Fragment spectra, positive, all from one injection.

dict(title="S1", precursor_mz=153.0538, ms2=[(98.0197, 6), (101.0083, 7), (107.0489, 100, "C7H7O+ loss of CH2O2"), (108.0510, 6), (127.0393, 4, "C6H7O3+ loss of C2H2"), (128.0406, 7), (131.9729, 4), (134.9430, 6), (140.0658, 7), (150.0320, 6)])
ID: C8H9O3+; most likely C8H8O3 as [M+H]+. No structure assigned. A better scan would help confirm this. Estimated probability 0.88. RT = 1.4 min.
Chance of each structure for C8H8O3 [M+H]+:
4-hydroxyphenylacetic acid, O=C(O)Cc1ccc(O)cc1 (0.07)
Phenoxyacetic acid, O=C(O)COc1ccccc1 (0.06)
3-Hydroxyphenylacetic acid, O=C(O)Cc1cccc(O)c1 (0.05)
Mandelic acid, O=C(O)C(O)c1ccccc1 (0.03)
none of these (0.79)

dict(title="S2", precursor_mz=336.2281, ms2=[(100.0695, 3), (108.0541, 4), (112.1108, 4), (114.0917, 10, "C6H12NO+"), (127.0405, 4), (133.0826, 3), (149.0620, 8), (153.1270, 3), (175.0305, 3), (179.9919, 3), (185.0421, 4), (188.9152, 5), (206.1184, 100, "C12H16NO2+"), (207.1199, 16), (220.1380, 5), (221.0213, 4), (224.0248, 4), (238.0315, 4), (255.0491, 5), (263.9915, 3), (276.1643, 5), (292.9961, 5), (295.0934, 3), (306.9893, 3), (315.0852, 4), (318.2164, 4), (336.2268, 93, "C18H30N3O3+ precursor")])
ID: Best ion formula, uncertain: C18H30N3O3+. Estimated probability 0.57. RT = 1.5 min

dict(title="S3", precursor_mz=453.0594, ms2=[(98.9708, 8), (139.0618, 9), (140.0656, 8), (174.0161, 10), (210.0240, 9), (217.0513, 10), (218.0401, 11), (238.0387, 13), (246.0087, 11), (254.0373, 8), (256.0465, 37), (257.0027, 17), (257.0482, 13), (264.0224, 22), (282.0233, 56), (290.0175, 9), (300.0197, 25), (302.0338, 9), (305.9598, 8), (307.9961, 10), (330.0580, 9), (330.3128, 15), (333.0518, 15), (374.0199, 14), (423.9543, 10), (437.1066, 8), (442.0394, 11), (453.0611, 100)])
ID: Formula candidates: C18H17N2O10S+ 0.16. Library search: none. RT = 1.5 min

dict(title="S4", precursor_mz=437.0945, ms2=[(156.0436, 7), (162.0570, 13), (173.9938, 6), (202.0167, 5), (208.0643, 9), (210.0406, 9, "C9H8NO5+"), (222.0346, 4), (228.0546, 5), (229.9953, 4), (230.0422, 100, "C10H9NNaO4+"), (231.0426, 11), (253.0120, 6), (257.0493, 5), (282.0228, 8, "C9H9NNaO8+"), (300.0194, 5), (300.0464, 5), (331.0627, 6), (337.0956, 6), (339.1220, 5), (341.9062, 7), (343.3345, 5), (356.0069, 5), (357.0042, 5), (388.9521, 6), (395.1118, 4), (408.9111, 5), (411.0714, 8), (424.4485, 4)])
ID: Best ion formula, uncertain: C20H18N2NaO8+. A better scan would help confirm this. Estimated probability 0.81. RT = 1.6 min

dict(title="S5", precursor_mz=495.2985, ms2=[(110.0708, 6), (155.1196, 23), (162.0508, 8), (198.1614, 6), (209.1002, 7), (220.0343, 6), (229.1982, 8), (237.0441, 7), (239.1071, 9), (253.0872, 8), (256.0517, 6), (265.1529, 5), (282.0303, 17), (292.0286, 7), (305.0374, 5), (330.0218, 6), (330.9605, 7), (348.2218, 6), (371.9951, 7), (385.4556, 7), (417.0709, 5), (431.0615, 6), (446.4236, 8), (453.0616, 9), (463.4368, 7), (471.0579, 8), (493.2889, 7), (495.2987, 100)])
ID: Low-mass fragments fit 110.0708 C5H8N3+. Often a marker: 110.0708 (histidine immonium); isomers are possible. No formula scored well. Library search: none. RT = 1.6 min

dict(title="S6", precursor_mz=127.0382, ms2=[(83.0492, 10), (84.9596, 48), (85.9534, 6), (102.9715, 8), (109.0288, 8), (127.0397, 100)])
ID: Best ion formula, uncertain: C6H7O3+. A better scan would help confirm this. RT = 1.7 min

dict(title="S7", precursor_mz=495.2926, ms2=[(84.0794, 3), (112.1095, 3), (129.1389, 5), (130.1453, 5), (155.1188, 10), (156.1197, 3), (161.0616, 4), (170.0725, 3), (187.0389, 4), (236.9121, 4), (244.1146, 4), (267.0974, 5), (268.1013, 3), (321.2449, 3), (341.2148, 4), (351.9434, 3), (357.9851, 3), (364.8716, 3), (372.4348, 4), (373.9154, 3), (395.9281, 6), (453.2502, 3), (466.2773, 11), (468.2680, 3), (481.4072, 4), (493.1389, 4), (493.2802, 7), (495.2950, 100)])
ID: Low-mass fragments fit 155.1188 C8H15N2O+, 129.1389 C7H17N2+. No formula scored well. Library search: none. RT = 1.7 min

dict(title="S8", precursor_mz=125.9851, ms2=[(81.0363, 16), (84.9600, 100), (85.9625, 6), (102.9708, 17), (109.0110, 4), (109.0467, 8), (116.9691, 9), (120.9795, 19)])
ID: Probably not a sample metabolite as such: calcium adduct ion, CaC3H4NO2+. Estimated probability 0.65. RT = 2.0 min

dict(title="S9", precursor_mz=192.0650, ms2=[(128.0496, 5, "C9H6N+ loss of CH2O2 + H2O"), (129.0539, 4), (132.0445, 4, "C8H6NO+ loss of C2H4O2"), (133.1017, 4), (135.0434, 3), (146.0598, 100, "C9H8NO+ loss of CH2O2"), (147.0622, 9), (148.0658, 3), (174.0544, 32, "C10H8NO2+ loss of H2O"), (175.0628, 4), (192.0662, 21, "C10H10NO3+ precursor")])
ID: Likely (2-oxo-2,3-dihydro-1H-indol-3-yl)acetic acid, O=C(O)CC1C(O)=Nc2ccccc21 (C10H9NO3, [M+H]+). Class: Indoles and derivatives. Estimated probability 0.78. RT = 2.1 min.
Chance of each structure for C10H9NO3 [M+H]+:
(2-oxo-2,3-dihydro-1H-indol-3-yl)acetic acid, O=C(O)CC1C(O)=Nc2ccccc21 (0.78)
4-hydroxy-1,2-dihydroquinoline-2-carboxylic acid, O=C(O)C1C=C(O)c2ccccc2N1 (0.03)
none of these (0.19)

dict(title="S10", precursor_mz=174.0545, ms2=[(107.0538, 5), (122.0221, 5), (128.0471, 9), (128.1097, 5), (130.9601, 5), (132.0036, 5), (146.0604, 100, "C9H8NO+ loss of CO"), (147.0594, 11), (150.0117, 6), (155.0686, 6), (163.0419, 4), (166.0410, 6), (174.0566, 11, "C10H8NO2+ precursor")])
ID: Composition C10H8NO2+; not identified further. A better scan would help confirm this. Estimated probability 0.94. RT = 2.2 min.
Chance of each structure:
(2-oxo-2,3-dihydro-1H-indol-3-yl)acetic acid, O=C(O)CC1C(O)=Nc2ccccc21 as [M+H-H2O]+ (0.07)
N-Phenylmaleimide, O=C1C=CC(=O)N1c1ccccc1 as [M+H]+ (0.03)
none of these (0.90)

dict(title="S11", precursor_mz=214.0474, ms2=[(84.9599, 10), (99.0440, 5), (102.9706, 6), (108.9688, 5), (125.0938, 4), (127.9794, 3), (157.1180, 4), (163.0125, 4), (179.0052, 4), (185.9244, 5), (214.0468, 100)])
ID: Best ion formula, uncertain: C10H9NNaO3+. This ion alone may not settle the call. RT = 2.2 min

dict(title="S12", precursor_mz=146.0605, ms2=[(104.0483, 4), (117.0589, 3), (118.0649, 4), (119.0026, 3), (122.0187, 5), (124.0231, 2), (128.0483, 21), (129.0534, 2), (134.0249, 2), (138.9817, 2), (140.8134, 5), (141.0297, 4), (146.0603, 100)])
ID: Composition C9H8NO+; not identified further. A better scan would help confirm this. RT = 2.2 min

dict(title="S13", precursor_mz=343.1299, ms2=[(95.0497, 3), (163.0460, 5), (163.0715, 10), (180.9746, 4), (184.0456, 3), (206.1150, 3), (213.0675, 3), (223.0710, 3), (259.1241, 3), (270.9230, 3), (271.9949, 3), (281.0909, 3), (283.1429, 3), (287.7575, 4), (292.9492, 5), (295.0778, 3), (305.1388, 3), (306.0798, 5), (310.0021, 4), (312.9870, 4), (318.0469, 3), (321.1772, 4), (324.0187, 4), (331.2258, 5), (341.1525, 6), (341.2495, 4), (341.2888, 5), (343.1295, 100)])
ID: Best ion formula, uncertain: C18H19N2O5+. A better scan would help confirm this. RT = 2.3 min

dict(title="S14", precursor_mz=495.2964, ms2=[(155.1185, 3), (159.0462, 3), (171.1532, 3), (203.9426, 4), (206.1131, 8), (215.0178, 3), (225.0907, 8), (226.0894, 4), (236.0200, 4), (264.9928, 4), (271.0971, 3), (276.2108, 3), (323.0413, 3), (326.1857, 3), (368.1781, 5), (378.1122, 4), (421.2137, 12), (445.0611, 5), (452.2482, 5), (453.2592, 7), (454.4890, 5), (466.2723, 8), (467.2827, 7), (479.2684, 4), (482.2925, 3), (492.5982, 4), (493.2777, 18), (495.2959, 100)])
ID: Composition C28H39N4O4+; not identified further. A better scan would help confirm this. RT = 2.3 min

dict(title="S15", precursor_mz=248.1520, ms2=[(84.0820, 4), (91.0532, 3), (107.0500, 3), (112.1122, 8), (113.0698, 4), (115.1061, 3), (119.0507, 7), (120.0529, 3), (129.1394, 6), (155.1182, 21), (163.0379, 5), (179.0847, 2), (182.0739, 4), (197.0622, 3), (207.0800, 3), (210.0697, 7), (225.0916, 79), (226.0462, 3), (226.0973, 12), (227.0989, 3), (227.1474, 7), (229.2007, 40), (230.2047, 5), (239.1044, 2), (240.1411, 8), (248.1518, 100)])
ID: Low-mass fragments fit 129.1394 C7H17N2+, 112.1122 C7H14N+. No formula scored well. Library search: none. RT = 2.3 min

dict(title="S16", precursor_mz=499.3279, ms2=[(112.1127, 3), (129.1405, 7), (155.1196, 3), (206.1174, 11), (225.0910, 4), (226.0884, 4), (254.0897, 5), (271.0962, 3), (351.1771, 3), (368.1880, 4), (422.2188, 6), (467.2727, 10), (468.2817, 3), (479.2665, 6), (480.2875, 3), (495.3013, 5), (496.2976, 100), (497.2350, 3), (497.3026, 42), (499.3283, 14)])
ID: Best ion formula, uncertain: C28H43N4O4+. A better scan would help confirm this. Some main peaks are unassigned, so the spectrum may be mixed. RT = 2.4 min

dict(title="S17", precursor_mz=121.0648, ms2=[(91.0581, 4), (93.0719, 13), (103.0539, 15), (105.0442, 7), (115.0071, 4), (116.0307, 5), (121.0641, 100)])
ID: Composition C8H9O+; not identified further. A better scan would help confirm this. RT = 2.4 min

dict(title="S18", precursor_mz=285.0203, ms2=[(92.0495, 14, "C6H6N+"), (108.0452, 23, "C6H6NO+"), (156.0108, 100), (157.0149, 14), (233.1517, 3), (285.0213, 59, "C10H10ClN4O2S+ precursor")])
ID: Likely Sulfachloropyridazine, Nc1ccc(S(=O)(=O)Nc2ccc(Cl)nn2)cc1 (C10H9ClN4O2S, [M+H]+). Class: Benzene and substituted derivatives. Estimated probability 0.88. RT = 2.5 min.
Chance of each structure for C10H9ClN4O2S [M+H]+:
Sulfachloropyridazine, Nc1ccc(S(=O)(=O)Nc2ccc(Cl)nn2)cc1 (0.88)
Sulfaclozine, Nc1ccc(S(=O)(=O)Nc2cncc(Cl)n2)cc1 (0.04)
none of these (0.08)

dict(title="S19", precursor_mz=316.2227, ms2=[(86.0958, 8, "C5H12N+"), (120.0823, 6), (130.0456, 5), (130.1229, 8, "C7H16NO+"), (149.0607, 100, "C9H9O2+"), (150.0595, 7), (157.1360, 7), (172.9427, 5), (173.0947, 6), (185.0856, 6), (185.1264, 28), (191.0176, 8), (206.0846, 12), (206.9771, 6), (223.0678, 7), (228.0287, 7), (228.8351, 6), (246.8981, 5), (249.2505, 8), (252.2296, 9), (264.0963, 7), (267.9946, 8), (275.0044, 6), (281.1858, 9, "C15H25N2O3+ loss of H2O + NH3"), (297.0321, 6), (305.7139, 9), (311.1559, 7), (316.2185, 15)])
ID: C15H30N3O4+; most likely C15H29N3O4 as [M+H]+. No structure assigned. A better scan would help confirm this. Estimated probability 0.90. RT = 2.6 min.
Chance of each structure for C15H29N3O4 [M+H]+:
Ala-Leu-Leu, CC(C)CC(NC(=O)C(CC(C)C)NC(=O)C(C)N)C(=O)O (0.10)
Ala-Leu-Ile, CCC(C)C(NC(=O)C(CC(C)C)NC(=O)C(C)N)C(=O)O (0.04)
Ala-Ile-Ile, CCC(C)C(NC(=O)C(NC(=O)C(C)N)C(C)CC)C(=O)O (0.03)
Ala-Ile-Leu, CCC(C)C(NC(=O)C(C)N)C(=O)NC(CC(C)C)C(=O)O (0.03)
none of these (0.80)

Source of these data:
Organism: Homo sapiens
Instrument: impact
Time: day 24
Extract: ethanol-water (9:1)
Material: feces
Clinical group: healthy
Method: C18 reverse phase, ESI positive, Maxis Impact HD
Project: Malawi Legume Study
